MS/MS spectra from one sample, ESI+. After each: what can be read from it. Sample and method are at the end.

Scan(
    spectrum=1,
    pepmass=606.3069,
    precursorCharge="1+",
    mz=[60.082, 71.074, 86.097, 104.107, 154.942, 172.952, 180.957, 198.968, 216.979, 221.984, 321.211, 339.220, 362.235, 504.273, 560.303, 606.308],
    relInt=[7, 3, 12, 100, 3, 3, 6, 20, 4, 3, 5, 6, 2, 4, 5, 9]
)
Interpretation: Tentative formulas, best first: C30H49NNaO8S+ 0.50. Top candidate: [M+Na]+ of C30H49NO8S. Under C30H49NNaO8S+: fragment formulas: 560.303 C29H47NNaO6S+, 339.220 C16H35O5S+, 321.211 C16H33O4S+, 198.968 C5H4NaO5S+, 104.107 C5H14NO+, 86.097 C5H12N+, 60.082 C3H10N+. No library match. Elutes at 6.8 min.

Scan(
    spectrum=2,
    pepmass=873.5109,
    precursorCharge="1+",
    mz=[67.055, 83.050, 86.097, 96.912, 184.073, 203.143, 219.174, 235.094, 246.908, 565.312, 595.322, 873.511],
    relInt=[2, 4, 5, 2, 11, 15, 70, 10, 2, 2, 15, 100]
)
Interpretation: Low-mass fragments fit 86.097 C5H12N+, 83.050 C5H7O+. No formula scored well. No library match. Elutes at 9.1 min.

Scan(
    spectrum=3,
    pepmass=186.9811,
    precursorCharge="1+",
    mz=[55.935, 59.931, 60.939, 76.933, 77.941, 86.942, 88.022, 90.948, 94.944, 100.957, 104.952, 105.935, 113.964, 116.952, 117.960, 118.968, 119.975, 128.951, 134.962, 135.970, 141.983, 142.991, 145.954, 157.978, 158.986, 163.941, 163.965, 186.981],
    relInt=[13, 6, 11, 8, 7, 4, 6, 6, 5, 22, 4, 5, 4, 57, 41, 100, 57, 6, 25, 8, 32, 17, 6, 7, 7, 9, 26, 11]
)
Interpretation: Likely inorganic or metal-containing ion. Confidence 0.80. Elutes at 7.6 min.

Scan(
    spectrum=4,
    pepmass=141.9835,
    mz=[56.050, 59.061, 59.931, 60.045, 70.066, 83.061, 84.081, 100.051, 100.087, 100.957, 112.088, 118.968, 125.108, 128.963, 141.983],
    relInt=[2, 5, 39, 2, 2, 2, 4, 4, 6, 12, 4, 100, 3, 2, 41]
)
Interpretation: No formula scored well. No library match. Elutes at 9.6 min.

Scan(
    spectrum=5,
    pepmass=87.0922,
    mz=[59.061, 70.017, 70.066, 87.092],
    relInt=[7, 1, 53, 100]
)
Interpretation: Ion C4H11N2+, likely [M+H]+ of C4H10N2; structure open. Confidence 0.82. Elutes at 8.9 min.
Annotated peaks: 59.061: C2H7N2+ loss of C2H4; 70.066: C4H8N+ loss of NH3; 87.092: C4H11N2+ (precursor)

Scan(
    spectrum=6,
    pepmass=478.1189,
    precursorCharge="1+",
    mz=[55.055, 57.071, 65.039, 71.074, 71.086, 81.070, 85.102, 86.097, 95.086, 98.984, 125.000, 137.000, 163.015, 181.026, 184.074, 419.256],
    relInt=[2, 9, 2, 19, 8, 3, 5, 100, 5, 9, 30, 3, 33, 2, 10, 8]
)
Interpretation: Low-mass fragments fit 95.086 C7H11+, 86.097 C5H12N+, 71.086 C5H11+, 57.071 C4H9+. No formula scored well. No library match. Elutes at 8.2 min.

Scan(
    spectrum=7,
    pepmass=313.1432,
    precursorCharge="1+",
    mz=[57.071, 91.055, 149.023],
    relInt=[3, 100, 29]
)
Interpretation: Likely Benzyl butyl phthalate, CCCCOC(=O)c1ccccc1C(=O)OCc1ccccc1 or a close isomer (C19H20O4, [M+H]+). Likely class: Benzene and substituted derivatives. Confidence 0.85. Elutes at 7.5 min.
Annotated peaks: 91.055: C7H7+; 149.023: C8H5O3+ loss of C11H16O
Ranked candidates for C19H20O4 [M+H]+: Benzyl butyl phthalate, CCCCOC(=O)c1ccccc1C(=O)OCc1ccccc1, p=0.85; not listed, p=0.15

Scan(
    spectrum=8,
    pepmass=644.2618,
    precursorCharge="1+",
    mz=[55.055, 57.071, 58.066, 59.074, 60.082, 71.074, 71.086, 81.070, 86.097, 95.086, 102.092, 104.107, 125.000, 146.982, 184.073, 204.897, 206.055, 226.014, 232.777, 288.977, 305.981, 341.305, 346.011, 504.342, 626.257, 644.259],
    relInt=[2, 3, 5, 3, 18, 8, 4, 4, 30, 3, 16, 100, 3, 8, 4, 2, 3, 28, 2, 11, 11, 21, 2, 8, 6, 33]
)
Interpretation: Low-mass fragments fit 104.107 C5H14NO+, 102.092 C5H12NO+, 86.097 C5H12N+, 60.082 C3H10N+. No formula scored well. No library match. Elutes at 6.8 min.

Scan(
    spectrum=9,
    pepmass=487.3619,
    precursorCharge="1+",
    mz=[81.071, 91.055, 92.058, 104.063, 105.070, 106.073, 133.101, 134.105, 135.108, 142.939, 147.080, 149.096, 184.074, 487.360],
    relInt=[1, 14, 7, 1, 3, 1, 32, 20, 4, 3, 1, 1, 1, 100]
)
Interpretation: Low-mass fragments fit 133.101 C10H13+, 105.070 C8H9+, 91.055 C7H7+. No formula scored well. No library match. Elutes at 7.8 min.

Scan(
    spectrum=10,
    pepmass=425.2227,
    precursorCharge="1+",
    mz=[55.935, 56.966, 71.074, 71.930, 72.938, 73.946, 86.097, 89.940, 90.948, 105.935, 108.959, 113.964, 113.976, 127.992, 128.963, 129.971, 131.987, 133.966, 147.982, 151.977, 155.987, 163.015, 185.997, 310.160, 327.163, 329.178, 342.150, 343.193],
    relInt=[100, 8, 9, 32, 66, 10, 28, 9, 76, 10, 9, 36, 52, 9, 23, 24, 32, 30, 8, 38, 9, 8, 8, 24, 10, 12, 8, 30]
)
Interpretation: Low-mass fragments fit 86.097 C5H12N+. No formula scored well. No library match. Elutes at 8.0 min.

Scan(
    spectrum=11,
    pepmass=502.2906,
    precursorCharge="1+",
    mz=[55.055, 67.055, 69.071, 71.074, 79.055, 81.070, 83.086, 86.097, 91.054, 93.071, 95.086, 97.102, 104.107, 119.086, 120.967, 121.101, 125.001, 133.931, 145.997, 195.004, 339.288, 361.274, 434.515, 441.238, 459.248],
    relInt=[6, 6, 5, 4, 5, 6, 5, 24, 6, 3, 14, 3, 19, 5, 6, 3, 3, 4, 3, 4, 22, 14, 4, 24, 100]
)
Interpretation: Ion C23H46NNaO7P+, likely [M+Na]+ of C23H46NO7P; structure open. Likely class: Glycerophospholipids. Confidence 0.98. Elutes at 6.7 min.
Annotated peaks: 55.055: C4H7+; 67.055: C5H7+; 69.071: C5H9+; 79.055: C6H7+; 81.070: C6H9+; 83.086: C6H11+; 86.097: C5H12N+; 91.054: C7H7+; 95.086: C7H11+; 104.107: C5H14NO+; 119.086: C9H11+; 339.288: C19H40NaO3+ loss of C4H6NO4P; 361.274: C21H38NaO3+ loss of C2H8NO4P; 441.238: C21H39NaO6P+ loss of C2H7NO; 459.248: C21H41NaO7P+ loss of C2H5N

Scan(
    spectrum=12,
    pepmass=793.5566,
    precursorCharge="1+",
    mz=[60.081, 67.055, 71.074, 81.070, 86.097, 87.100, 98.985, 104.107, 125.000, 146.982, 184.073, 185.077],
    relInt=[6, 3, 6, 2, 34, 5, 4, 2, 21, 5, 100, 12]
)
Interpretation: Best ion formula, uncertain: C45H79NO8P+. Elutes at 9.1 min.

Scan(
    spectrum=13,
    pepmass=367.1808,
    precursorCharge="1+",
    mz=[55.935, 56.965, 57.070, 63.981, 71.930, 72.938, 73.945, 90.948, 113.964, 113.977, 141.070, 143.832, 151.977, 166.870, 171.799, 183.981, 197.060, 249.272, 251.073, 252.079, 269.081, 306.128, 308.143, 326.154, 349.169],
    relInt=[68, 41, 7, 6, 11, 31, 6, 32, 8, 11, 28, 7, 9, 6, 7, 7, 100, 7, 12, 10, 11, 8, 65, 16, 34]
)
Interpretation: Probably not a sample metabolite as such: iron adduct ion, FeC18H33NO3+. Confidence 0.67. Elutes at 8.0 min.

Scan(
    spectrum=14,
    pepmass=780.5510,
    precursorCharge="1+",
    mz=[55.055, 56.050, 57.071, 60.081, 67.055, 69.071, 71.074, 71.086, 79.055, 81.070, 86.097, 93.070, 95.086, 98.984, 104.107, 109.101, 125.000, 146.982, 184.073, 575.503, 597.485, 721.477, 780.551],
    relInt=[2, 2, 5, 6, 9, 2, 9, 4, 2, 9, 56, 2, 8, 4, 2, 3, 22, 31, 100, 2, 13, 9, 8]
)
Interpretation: Best ion formula, uncertain: C42H80NNaO8P+. This ion alone may not settle the call. Confidence 0.79. Elutes at 9.4 min.
Annotated peaks: 57.071: C4H9+; 60.081: C3H10N+; 67.055: C5H7+; 81.070: C6H9+; 86.097: C5H12N+; 95.086: C7H11+; 146.982: C2H5NaO4P+; 721.477: C39H71NaO8P+ loss of C3H9N; 780.551: C42H80NNaO8P+ (precursor)

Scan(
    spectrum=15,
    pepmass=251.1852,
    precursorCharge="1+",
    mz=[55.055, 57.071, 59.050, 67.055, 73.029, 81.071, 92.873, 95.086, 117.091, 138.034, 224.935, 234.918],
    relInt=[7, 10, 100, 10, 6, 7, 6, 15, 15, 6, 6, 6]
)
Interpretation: Tentatively Tetrapropylene glycol, CC(O)COC(C)COC(C)COC(C)CO or a related isomer (C12H26O5, [M+H]+). Likely class: Organooxygen compounds. Confidence 0.51. Elutes at 9.4 min.
Annotated peaks: 55.055: C4H7+ loss of C8H20O5; 57.071: C4H9+ loss of C8H18O5; 59.050: C3H7O+ loss of C9H20O4; 67.055: C5H7+ loss of C7H20O5; 73.029: C3H5O2+ loss of C9H22O3; 81.071: C6H9+ loss of C6H18O5; 95.086: C7H11+ loss of C5H16O5; 117.091: C6H13O2+ loss of C6H14O3
Ranked candidates for C12H26O5 [M+H]+: Tetrapropylene glycol, CC(O)COC(C)COC(C)COC(C)CO, p=0.37; not listed, p=0.63

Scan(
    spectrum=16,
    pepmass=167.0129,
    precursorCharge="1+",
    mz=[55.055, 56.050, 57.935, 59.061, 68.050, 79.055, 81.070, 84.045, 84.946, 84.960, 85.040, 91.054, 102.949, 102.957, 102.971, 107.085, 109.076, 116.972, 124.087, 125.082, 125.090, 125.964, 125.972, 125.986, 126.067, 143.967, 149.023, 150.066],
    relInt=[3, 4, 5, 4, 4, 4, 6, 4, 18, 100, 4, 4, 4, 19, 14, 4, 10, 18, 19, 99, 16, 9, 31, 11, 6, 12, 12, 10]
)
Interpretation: Likely inorganic or metal-containing ion. Confidence 0.80. Elutes at 9.0 min.

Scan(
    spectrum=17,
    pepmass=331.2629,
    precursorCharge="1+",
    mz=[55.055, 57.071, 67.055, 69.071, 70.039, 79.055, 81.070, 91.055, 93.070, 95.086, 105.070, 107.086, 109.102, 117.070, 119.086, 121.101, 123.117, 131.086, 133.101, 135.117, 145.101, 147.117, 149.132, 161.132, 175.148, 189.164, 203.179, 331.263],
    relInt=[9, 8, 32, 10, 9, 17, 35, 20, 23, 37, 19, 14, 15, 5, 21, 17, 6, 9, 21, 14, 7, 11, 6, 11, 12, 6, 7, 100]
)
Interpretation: Tentatively the lipid FA 22:4;O (C22H36O3, [M+H-H2O]+). Confidence 0.83. Elutes at 8.2 min.
Annotated peaks: 55.055: C4H7+; 57.071: C4H9+; 67.055: C5H7+; 69.071: C5H9+; 79.055: C6H7+; 81.070: C6H9+; 91.055: C7H7+; 93.070: C7H9+; 95.086: C7H11+; 105.070: C8H9+; 107.086: C8H11+; 109.102: C8H13+; 117.070: C9H9+; 119.086: C9H11+; 121.101: C9H13+; 123.117: C9H15+; 131.086: C10H11+; 133.101: C10H13+ loss of C12H22O2; 135.117: C10H15+ loss of C12H20O2; 145.101: C11H13+ loss of C11H22O2; 147.117: C11H15+ loss of C11H20O2; 149.132: C11H17+ loss of C11H18O2; 161.132: C12H17+ loss of C10H18O2; 175.148: C13H19+ loss of C9H16O2; 189.164: C14H21+ loss of C8H14O2; 203.179: C15H23+ loss of C7H12O2; 331.263: C22H35O2+ (precursor)

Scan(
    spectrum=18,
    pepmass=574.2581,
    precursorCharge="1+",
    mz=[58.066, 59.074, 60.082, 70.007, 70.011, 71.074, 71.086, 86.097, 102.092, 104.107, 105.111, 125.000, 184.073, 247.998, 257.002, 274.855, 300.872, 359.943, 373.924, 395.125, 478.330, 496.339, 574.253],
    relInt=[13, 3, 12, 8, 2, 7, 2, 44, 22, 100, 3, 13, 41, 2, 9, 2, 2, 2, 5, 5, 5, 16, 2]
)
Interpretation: Low-mass fragments fit 104.107 C5H14NO+, 102.092 C5H12NO+, 86.097 C5H12N+, 60.082 C3H10N+, 58.066 C3H8N+. No formula scored well. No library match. Elutes at 6.6 min.

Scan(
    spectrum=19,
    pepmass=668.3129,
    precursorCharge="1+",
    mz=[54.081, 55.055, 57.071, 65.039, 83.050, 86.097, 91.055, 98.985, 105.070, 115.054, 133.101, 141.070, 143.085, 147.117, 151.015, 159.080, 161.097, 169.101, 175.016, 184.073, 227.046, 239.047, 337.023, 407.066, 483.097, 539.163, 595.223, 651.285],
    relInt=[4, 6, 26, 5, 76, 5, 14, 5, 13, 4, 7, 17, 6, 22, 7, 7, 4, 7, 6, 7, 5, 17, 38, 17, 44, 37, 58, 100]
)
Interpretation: Low-mass fragments fit 169.101 C13H13+, 147.117 C11H15+, 143.085 C11H11+, 141.070 C11H9+, 133.101 C10H13+, 105.070 C8H9+, 91.055 C7H7+, 86.097 C5H12N+, 83.050 C5H7O+, 65.039 C5H5+, 57.071 C4H9+, 55.055 C4H7+. No formula scored well. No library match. Elutes at 8.0 min.

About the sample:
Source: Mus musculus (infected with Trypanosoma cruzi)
MS platform: Q Exactive
Preparation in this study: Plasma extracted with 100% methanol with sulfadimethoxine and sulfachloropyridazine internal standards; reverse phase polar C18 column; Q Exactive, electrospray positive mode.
This injection: extract: methanol (100%); treatment: benznidazole; method: polar C18, positive mode, Q Exactive; health: chronic Chagas disease; material: blood plasma; latitude and longitude as deposited: 35.19 N, 97.44 W
Title: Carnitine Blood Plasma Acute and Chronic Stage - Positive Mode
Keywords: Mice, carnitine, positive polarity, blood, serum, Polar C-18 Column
